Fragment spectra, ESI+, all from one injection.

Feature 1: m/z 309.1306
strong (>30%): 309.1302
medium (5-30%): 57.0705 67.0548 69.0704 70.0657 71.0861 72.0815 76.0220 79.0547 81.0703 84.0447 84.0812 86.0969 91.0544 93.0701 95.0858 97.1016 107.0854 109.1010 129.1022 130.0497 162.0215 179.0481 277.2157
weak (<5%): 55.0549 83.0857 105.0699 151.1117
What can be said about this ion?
Tentative composition C12H17N6O4+. Another ion of the same compound would help confirm this. (p = 0.88). Elutes at 1.9 min.
Peaks: 55.0549 = C4H7+; 57.0705 = C4H9+; 67.0548 = C5H7+; 69.0704 = C5H9+; 70.0657 = C4H8N+; 71.0861 = C5H11+; 72.0815 = C4H10N+; 79.0547 = C6H7+; 81.0703 = C6H9+; 83.0857 = C6H11+; 84.0447 = C4H6NO+; 84.0812 = C5H10N+; 86.0969 = C5H12N+; 91.0544 = C7H7+; 93.0701 = C7H9+; 95.0858 = C7H11+; 97.1016 = C7H13+; 105.0699 = C8H9+; 107.0854 = C8H11+; 109.1010 = C8H13+; 129.1022 = C6H13N2O+ (loss of C6H4N4O3); 130.0497 = C5H8NO3+ (loss of C7H9N5O); 309.1302 = C12H17N6O4+ precursor

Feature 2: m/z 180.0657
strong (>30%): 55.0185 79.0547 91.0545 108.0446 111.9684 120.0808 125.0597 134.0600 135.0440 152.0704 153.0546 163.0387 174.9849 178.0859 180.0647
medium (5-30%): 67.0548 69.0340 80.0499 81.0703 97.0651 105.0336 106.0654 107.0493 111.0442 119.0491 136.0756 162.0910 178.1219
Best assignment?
C9H10NO3+; most likely C9H9NO3 as [M+H]+. No structure assigned. A better scan would help confirm this. (p = 0.76). Elutes at 1.9 min.
Peaks: 55.0185 = C3H3O+ (loss of C6H7NO2); 67.0548 = C5H7+ (loss of C4H3NO3); 69.0340 = C4H5O+ (loss of C5H5NO2); 79.0547 = C6H7+ (loss of C3H3NO3); 80.0499 = C5H6N+ (loss of C4H4O3); 81.0703 = C6H9+ (loss of C3HNO3); 91.0545 = C7H7+ (loss of C2H3NO3); 97.0651 = C6H9O+ (loss of C3HNO2); 105.0336 = C7H5O+ (loss of C2H5NO2); 106.0654 = C7H8N+ (loss of C2H2O3); 107.0493 = C7H7O+ (loss of C2H3NO2); 108.0446 = C6H6NO+ (loss of C3H4O2); 111.0442 = C6H7O2+ (loss of C3H3NO); 119.0491 = C8H7O+ (loss of CH3NO2); 125.0597 = C7H9O2+ (loss of C2HNO); 134.0600 = C8H8NO+ (loss of CH2O2); 135.0440 = C8H7O2+ (loss of CH3NO); 136.0756 = C8H10NO+ (loss of CO2); 152.0704 = C8H10NO2+ (loss of CO); 153.0546 = C8H9O3+ (loss of HCN); 163.0387 = C9H7O3+ (loss of NH3); 180.0647 = C9H10NO3+ precursor
Chance of each structure for C9H11NO4 [M+H-H2O]+: dopa, NC(Cc1ccc(O)c(O)c1)C(=O)O, p=0.16; not listed, p=0.84

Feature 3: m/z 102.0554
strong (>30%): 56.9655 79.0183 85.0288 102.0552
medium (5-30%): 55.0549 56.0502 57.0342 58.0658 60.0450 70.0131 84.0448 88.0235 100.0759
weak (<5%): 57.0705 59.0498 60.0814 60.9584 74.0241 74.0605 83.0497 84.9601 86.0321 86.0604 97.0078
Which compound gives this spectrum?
Tentative composition C4H8NO2+. (p = 0.67). Elutes at 1.9 min.
Peaks: 56.0502 = C3H6N+ (loss of CH2O2); 57.0342 = C3H5O+ (loss of CH3NO); 58.0658 = C3H8N+ (loss of CO2); 60.0450 = C2H6NO+ (loss of C2H2O); 84.0448 = C4H6NO+ (loss of H2O); 85.0288 = C4H5O2+ (loss of NH3); 102.0552 = C4H8NO2+ precursor

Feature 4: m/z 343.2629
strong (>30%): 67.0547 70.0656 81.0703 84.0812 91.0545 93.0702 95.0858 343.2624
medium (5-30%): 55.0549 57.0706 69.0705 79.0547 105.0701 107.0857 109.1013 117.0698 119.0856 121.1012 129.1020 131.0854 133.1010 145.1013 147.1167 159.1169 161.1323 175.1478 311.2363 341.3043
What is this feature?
Small ions: 161.1323 C12H17+, 159.1169 C12H15+, 147.1167 C11H15+, 145.1013 C11H13+, 133.1010 C10H13+, 131.0854 C10H11+, 121.1012 C9H13+, 119.0856 C9H11+, 117.0698 C9H9+, 109.1013 C8H13+, 107.0857 C8H11+, 105.0701 C8H9+, 95.0858 C7H11+, 93.0702 C7H9+, 91.0545 C7H7+, 84.0812 C5H10N+, 81.0703 C6H9+, 79.0547 C6H7+, 70.0656 C4H8N+, 69.0705 C5H9+, 67.0547 C5H7+, 57.0706 C4H9+, 55.0549 C4H7+. Often a marker: 91.0545 (benzyl or tropylium), 84.0812 (lysine or pipecolate immonium), 70.0656 (proline immonium); isomers are possible. Elutes at 1.9 min.

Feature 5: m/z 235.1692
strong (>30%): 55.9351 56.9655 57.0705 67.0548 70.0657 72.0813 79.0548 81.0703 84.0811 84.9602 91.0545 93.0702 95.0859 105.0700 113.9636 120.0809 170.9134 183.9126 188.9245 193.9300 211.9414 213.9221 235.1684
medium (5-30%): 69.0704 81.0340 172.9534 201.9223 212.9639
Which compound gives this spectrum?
Small ions: 105.0700 C8H9+, 95.0859 C7H11+, 93.0702 C7H9+, 91.0545 C7H7+, 84.0811 C5H10N+, 81.0703 C6H9+, 81.0340 C5H5O+, 79.0548 C6H7+, 72.0813 C4H10N+, 70.0657 C4H8N+, 69.0704 C5H9+, 67.0548 C5H7+, 57.0705 C4H9+. Often a marker: 91.0545 (benzyl or tropylium), 84.0811 (lysine or pipecolate immonium), 70.0657 (proline immonium); isomers are possible. Elutes at 1.9 min.

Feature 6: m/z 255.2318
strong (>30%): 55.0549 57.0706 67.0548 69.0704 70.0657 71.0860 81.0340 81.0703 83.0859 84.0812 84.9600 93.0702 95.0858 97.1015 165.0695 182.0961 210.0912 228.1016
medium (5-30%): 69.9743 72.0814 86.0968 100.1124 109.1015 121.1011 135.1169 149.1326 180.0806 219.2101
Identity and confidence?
Small ions: 109.1015 C8H13+, 97.1015 C7H13+, 95.0858 C7H11+, 83.0859 C6H11+, 81.0703 C6H9+, 71.0860 C5H11+, 69.0704 C5H9+, 67.0548 C5H7+, 57.0706 C4H9+, 55.0549 C4H7+. Elutes at 1.9 min.

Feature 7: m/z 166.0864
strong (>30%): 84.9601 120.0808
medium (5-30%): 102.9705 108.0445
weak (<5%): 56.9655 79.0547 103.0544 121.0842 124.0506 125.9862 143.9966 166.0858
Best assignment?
C9H12NO2+; most likely C9H11NO2 as [M+H]+. No structure assigned. Much of the strong signal is not assigned to this ion. Elutes at 1.9 min.

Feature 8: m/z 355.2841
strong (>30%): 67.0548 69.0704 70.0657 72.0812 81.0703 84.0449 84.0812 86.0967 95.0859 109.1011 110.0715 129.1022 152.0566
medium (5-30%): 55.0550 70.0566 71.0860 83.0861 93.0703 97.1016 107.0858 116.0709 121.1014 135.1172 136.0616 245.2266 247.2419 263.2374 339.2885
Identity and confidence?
Small ions: 135.1172 C10H15+, 121.1014 C9H13+, 116.0709 C5H10NO2+, 110.0715 C5H8N3+, 109.1011 C8H13+, 107.0858 C8H11+, 97.1016 C7H13+, 95.0859 C7H11+, 93.0703 C7H9+, 86.0967 C5H12N+, 84.0812 C5H10N+, 84.0449 C4H6NO+, 83.0861 C6H11+, 81.0703 C6H9+, 72.0812 C4H10N+, 71.0860 C5H11+, 70.0657 C4H8N+, 69.0704 C5H9+, 67.0548 C5H7+, 55.0550 C4H7+. Often a marker: 110.0715 (histidine immonium), 86.0967 (leucine or isoleucine immonium), 84.0812 (lysine or pipecolate immonium); isomers are possible. Elutes at 1.9 min.

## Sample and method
Organism: Mus musculus
Acquired on: Q Exactive Plus
This injection: material: oesophagus; method: C8 column, positive mode, Q Exactive Plus; strain: C3H/HeJ; health: acute Chagas disease; treatment: infected, vehicle (water); time: 17 days after infection
Title: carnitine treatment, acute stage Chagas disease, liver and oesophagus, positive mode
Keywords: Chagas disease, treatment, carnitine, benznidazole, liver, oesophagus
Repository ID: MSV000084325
